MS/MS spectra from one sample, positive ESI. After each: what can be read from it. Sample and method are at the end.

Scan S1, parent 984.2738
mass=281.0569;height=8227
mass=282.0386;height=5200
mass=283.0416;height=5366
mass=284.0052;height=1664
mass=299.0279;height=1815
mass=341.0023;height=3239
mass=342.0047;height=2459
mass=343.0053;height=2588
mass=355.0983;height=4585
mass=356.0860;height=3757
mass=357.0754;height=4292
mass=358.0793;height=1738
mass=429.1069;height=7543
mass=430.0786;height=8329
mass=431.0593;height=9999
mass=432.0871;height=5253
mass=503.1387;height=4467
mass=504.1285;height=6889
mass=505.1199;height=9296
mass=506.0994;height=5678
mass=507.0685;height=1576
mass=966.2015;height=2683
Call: Likely siloxane background ion. A better scan would help confirm this. Estimated probability 0.93. RT = 24.5 min

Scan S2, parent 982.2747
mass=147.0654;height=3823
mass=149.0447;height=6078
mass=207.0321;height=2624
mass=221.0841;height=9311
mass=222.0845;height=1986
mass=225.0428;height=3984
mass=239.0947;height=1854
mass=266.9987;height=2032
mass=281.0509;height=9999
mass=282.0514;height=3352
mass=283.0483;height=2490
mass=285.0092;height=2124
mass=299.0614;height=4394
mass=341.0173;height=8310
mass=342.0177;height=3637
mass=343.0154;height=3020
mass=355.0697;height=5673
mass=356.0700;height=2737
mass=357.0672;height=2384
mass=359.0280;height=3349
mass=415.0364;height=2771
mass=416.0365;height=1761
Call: Low-mass fragments fit 149.0447 C5H9O5+, 147.0654 C6H11O4+. Formula: undetermined. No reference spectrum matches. RT = 24.5 min

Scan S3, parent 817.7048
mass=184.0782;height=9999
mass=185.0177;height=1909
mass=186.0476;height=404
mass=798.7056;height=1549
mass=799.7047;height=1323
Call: Best ion formula, uncertain: C47H96N2O6P+. What was isolated is the M+2 isotope of that ion. RT = 24.0 min

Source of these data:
Organism or sample type: Homo sapiens
Run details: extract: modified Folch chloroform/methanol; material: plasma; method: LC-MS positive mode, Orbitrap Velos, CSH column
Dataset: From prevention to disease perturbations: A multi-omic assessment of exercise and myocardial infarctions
